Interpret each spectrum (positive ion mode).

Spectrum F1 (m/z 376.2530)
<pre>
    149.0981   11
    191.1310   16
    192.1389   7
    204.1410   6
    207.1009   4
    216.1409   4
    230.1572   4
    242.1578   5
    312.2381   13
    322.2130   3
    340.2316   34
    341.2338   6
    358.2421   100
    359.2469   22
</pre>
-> Losses from the precursor: H2O to 358.2421, 2 H2O to 340.2316. Candidate ion formulas, none certain: C19H38NO4S+ 0.57. If right, neutral C19H37NO4S, [M+H]+. Under C19H38NO4S+: peaks explained: 358.2421 C19H36NO3S+, 340.2316 C19H34NO2S+, 242.1578 C13H24NOS+, 230.1572 C12H24NOS+, 204.1410 C10H22NOS+, 192.1389 C12H18NO+. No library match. Retention time: 384 s.

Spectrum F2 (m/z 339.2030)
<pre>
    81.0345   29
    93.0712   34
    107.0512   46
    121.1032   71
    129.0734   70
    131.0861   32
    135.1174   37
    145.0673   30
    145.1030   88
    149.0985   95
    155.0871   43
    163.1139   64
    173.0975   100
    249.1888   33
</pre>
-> Small ions: 135.1174 C10H15+, 131.0861 C10H11+. No formula scored well. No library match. Retention time: 387 s.

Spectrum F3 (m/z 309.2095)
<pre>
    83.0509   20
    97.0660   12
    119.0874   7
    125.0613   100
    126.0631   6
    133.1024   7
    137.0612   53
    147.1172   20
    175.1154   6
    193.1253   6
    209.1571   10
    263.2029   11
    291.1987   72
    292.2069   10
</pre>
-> Losses from the precursor: H2O to 291.1987, CH2O2 to 263.2029. Small ions: 147.1172 C11H15+. No formula scored well. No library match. Retention time: 388 s.

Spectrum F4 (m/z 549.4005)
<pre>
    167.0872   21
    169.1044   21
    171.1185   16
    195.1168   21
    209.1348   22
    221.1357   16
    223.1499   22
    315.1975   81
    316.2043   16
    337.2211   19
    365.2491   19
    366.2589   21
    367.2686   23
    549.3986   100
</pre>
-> No formula scored well. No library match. Retention time: 391 s.

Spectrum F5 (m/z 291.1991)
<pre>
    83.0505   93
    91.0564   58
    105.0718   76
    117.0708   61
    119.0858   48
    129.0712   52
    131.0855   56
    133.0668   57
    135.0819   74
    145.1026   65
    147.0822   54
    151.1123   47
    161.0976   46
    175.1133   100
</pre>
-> No formula scored well. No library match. Retention time: 407 s.

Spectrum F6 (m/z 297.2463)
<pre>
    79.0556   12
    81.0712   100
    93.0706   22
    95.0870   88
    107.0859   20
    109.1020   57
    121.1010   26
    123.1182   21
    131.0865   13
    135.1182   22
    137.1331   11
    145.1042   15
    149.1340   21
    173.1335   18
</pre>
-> No formula scored well. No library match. Retention time: 417 s.

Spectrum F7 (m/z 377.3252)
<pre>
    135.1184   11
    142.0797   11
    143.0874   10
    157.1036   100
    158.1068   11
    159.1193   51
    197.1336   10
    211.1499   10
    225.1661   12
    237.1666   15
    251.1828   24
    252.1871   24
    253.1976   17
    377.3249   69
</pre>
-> No formula scored well. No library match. Retention time: 443 s.

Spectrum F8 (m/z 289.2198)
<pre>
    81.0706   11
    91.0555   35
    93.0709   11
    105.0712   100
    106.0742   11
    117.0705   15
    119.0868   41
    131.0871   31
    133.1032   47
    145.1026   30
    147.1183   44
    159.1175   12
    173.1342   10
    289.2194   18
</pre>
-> Small ions: 81.0706 C6H9+. No formula scored well. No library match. Retention time: 444 s.

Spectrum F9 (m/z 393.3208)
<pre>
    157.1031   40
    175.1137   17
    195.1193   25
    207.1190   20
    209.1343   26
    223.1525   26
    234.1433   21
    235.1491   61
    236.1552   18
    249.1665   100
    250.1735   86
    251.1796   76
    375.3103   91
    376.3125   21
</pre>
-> Losses from the precursor: H2O to 375.3103. No formula scored well. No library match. Retention time: 459 s.

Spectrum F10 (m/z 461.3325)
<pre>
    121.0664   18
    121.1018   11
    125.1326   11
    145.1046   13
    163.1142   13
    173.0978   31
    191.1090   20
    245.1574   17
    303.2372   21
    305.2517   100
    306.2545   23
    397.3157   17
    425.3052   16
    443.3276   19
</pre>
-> Losses from the precursor: CH2O2 + H2O to 397.3157. Small ions: 125.1326 C9H17+, 121.1018 C9H13+. No formula scored well. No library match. Retention time: 461 s.

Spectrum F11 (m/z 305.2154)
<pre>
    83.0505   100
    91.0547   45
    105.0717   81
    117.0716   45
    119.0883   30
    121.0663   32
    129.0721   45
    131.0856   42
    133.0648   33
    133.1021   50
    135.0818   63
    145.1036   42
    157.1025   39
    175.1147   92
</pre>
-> Small ions: 91.0547 C7H7+. Often a marker: 91.0547 (benzyl or tropylium); isomers are possible. No formula scored well. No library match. Retention time: 462 s.

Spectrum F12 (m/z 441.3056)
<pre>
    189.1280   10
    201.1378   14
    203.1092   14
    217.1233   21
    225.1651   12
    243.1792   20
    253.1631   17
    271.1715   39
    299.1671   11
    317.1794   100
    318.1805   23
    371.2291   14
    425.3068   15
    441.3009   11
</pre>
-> No formula scored well. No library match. Retention time: 464 s.

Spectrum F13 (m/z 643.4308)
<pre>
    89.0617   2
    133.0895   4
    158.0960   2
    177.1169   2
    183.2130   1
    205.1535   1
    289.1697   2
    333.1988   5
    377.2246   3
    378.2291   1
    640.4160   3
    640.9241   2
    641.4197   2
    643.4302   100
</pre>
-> Small ions: 158.0960 C11H12N+. No formula scored well. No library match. Retention time: 498 s.

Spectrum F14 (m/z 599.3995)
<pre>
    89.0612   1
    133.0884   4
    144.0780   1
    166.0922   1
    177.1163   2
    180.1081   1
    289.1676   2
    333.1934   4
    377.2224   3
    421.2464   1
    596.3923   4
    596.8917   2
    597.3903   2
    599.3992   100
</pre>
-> No formula scored well. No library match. Retention time: 502 s.

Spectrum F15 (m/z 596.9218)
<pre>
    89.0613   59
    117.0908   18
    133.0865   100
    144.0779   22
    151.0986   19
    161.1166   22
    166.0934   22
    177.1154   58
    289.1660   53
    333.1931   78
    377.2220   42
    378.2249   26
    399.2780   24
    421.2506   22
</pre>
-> Small ions: 133.0865 C6H13O3+, 117.0908 C6H13O2+. Often a marker: 133.0865 (polyethylene glycol unit); isomers are possible. No formula scored well. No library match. Retention time: 502 s.

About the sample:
Source given for the study: food metagenome
Acquired on: maXis
Sample: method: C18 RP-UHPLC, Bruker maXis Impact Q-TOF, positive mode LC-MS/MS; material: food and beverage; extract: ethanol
Dataset: Global Foodomics dataset 3500
Keywords: food
MassIVE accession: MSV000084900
